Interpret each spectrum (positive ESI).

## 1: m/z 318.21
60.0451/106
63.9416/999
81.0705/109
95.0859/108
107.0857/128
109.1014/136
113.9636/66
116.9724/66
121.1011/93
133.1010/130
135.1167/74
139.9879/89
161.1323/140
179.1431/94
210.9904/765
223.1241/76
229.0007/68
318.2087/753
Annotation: Fragments with one fitting formula: 109.1014 C8H13+, 107.0857 C8H11+, 95.0859 C7H11+, 81.0705 C6H9+. No formula scored well. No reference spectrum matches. Retention time: 6.0 min.

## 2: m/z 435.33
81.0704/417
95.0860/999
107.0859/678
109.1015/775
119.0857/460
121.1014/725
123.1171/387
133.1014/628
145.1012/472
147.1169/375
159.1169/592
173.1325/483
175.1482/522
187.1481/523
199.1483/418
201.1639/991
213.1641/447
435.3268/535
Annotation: Fragments with one fitting formula: 173.1325 C13H17+, 159.1169 C12H15+, 147.1169 C11H15+, 145.1012 C11H13+, 133.1014 C10H13+, 123.1171 C9H15+, 119.0857 C9H11+, 109.1015 C8H13+, 107.0859 C8H11+, 95.0860 C7H11+, 81.0704 C6H9+. No formula scored well. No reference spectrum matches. Retention time: 5.9 min.

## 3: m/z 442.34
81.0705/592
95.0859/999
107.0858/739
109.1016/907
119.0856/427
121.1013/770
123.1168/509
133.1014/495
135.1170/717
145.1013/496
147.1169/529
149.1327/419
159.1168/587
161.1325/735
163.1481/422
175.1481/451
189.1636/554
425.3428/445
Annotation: The ion is C29H45O3+. The selected precursor is its M+1 isotope peak. (p = 0.91). Retention time: 5.9 min.

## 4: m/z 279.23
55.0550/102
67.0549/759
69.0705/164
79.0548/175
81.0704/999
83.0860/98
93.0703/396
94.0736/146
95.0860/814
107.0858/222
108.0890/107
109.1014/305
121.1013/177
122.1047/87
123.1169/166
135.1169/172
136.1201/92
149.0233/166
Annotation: Fragments with one fitting formula: 123.1169 C9H15+, 83.0860 C6H11+, 79.0548 C6H7+, 69.0705 C5H9+, 67.0549 C5H7+. No formula scored well. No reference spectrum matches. Retention time: 5.9 min.

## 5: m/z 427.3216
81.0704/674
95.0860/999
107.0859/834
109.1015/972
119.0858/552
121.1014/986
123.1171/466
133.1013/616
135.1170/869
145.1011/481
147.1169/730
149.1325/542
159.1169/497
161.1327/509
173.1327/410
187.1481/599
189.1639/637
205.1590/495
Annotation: Fragments with one fitting formula: 173.1327 C13H17+, 161.1327 C12H17+, 159.1169 C12H15+, 149.1325 C11H17+, 147.1169 C11H15+, 145.1011 C11H13+, 133.1013 C10H13+, 123.1171 C9H15+, 119.0858 C9H11+, 109.1015 C8H13+, 107.0859 C8H11+, 95.0860 C7H11+, 81.0704 C6H9+. No formula scored well. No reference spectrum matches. Retention time: 5.9 min.

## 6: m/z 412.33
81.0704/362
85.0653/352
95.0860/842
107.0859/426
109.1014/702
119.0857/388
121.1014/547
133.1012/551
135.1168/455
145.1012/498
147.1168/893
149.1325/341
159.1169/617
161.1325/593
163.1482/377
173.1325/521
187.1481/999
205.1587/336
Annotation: Tentative composition C28H43O2+. The selected precursor is its M+1 isotope peak. (p = 0.74). Retention time: 6.1 min.

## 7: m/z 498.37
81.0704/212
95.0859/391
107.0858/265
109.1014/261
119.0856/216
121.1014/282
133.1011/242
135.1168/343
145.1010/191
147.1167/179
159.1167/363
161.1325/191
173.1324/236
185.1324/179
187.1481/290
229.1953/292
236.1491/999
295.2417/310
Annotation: Fragments with one fitting formula: 173.1324 C13H17+, 161.1325 C12H17+, 159.1167 C12H15+, 147.1167 C11H15+, 145.1010 C11H13+, 133.1011 C10H13+, 119.0856 C9H11+, 109.1014 C8H13+, 107.0858 C8H11+, 95.0859 C7H11+, 81.0704 C6H9+. No formula scored well. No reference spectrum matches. Retention time: 6.0 min.

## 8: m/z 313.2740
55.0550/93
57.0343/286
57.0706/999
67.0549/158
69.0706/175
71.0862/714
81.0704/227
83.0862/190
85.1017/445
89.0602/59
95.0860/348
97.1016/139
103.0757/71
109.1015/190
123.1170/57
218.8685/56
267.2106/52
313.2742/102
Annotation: Fragments with one fitting formula: 123.1170 C9H15+, 109.1015 C8H13+, 103.0757 C5H11O2+, 97.1016 C7H13+, 95.0860 C7H11+, 89.0602 C4H9O2+, 85.1017 C6H13+, 83.0862 C6H11+, 81.0704 C6H9+, 71.0862 C5H11+, 67.0549 C5H7+. No formula scored well. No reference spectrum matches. Retention time: 6.0 min.

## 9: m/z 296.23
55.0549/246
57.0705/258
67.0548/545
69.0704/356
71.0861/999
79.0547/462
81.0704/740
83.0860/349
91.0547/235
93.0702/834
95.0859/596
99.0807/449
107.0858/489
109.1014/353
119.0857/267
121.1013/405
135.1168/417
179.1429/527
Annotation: A weak lead: FA 18:3;O, C18H30O3, [M+H]+. The selected precursor is its M+1 isotope peak. (p = 0.52). Retention time: 5.8 min.

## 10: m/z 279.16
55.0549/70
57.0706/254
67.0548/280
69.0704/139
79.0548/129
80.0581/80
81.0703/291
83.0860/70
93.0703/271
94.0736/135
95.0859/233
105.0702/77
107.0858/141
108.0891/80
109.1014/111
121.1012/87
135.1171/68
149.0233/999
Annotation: Fragments with one fitting formula: 109.1014 C8H13+, 107.0858 C8H11+, 105.0702 C8H9+, 95.0859 C7H11+, 93.0703 C7H9+, 83.0860 C6H11+, 81.0703 C6H9+, 79.0548 C6H7+, 69.0704 C5H9+, 67.0548 C5H7+, 55.0549 C4H7+. No formula scored well. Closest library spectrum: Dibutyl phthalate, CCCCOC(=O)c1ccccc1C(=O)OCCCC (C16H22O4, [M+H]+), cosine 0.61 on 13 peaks; too weak to name it. Retention time: 6.0 min.

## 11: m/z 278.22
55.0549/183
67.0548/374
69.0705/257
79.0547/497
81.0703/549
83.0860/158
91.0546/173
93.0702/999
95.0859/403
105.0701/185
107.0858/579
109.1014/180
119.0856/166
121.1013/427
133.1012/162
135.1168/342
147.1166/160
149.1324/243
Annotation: Tentative composition C18H29O2+. The selected precursor is its M+1 isotope peak. (p = 0.89). Retention time: 5.9 min.

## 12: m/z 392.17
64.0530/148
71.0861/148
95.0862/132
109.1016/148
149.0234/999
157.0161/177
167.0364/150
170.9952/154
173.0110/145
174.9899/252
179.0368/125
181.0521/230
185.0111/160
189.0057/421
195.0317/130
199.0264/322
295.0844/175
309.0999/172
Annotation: Likely metal adduct ion. This scan alone may not settle the call. (p = 0.75). Retention time: 6.0 min.

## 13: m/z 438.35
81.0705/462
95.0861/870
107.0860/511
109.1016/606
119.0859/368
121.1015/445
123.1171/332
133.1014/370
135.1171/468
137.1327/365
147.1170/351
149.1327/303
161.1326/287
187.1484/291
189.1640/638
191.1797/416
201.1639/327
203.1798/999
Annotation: Fragments with one fitting formula: 161.1326 C12H17+, 149.1327 C11H17+, 147.1170 C11H15+, 137.1327 C10H17+, 133.1014 C10H13+, 123.1171 C9H15+, 119.0859 C9H11+, 109.1016 C8H13+, 107.0860 C8H11+, 95.0861 C7H11+, 81.0705 C6H9+. No formula scored well. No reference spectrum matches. Retention time: 6.0 min.

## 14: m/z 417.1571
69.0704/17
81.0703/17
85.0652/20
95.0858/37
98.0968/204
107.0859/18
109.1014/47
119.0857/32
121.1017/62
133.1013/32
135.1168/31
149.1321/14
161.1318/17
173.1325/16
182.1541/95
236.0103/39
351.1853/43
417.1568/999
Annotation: Fragments with one fitting formula: 173.1325 C13H17+, 149.1321 C11H17+, 133.1013 C10H13+, 119.0857 C9H11+, 109.1014 C8H13+, 107.0859 C8H11+, 98.0968 C6H12N+, 95.0858 C7H11+, 85.0652 C5H9O+, 81.0703 C6H9+, 69.0704 C5H9+. No formula scored well. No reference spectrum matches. Retention time: 5.9 min.

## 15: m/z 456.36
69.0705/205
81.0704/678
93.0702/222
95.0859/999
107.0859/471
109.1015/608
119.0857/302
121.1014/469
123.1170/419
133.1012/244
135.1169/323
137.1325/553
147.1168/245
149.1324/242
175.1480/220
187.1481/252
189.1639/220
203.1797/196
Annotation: Fragments with one fitting formula: 149.1324 C11H17+, 147.1168 C11H15+, 137.1325 C10H17+, 133.1012 C10H13+, 123.1170 C9H15+, 119.0857 C9H11+, 109.1015 C8H13+, 107.0859 C8H11+, 95.0859 C7H11+, 93.0702 C7H9+, 81.0704 C6H9+, 69.0705 C5H9+. No formula scored well. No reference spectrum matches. Retention time: 6.0 min.

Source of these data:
Organism: Euphorbiaceae
Instrument: Q-Exactive Plus
Preparation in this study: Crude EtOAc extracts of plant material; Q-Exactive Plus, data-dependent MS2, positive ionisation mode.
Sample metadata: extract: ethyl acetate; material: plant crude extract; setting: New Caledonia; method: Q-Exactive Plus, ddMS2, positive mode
Project: New Caledonian Euphorbiaceae part1
Repository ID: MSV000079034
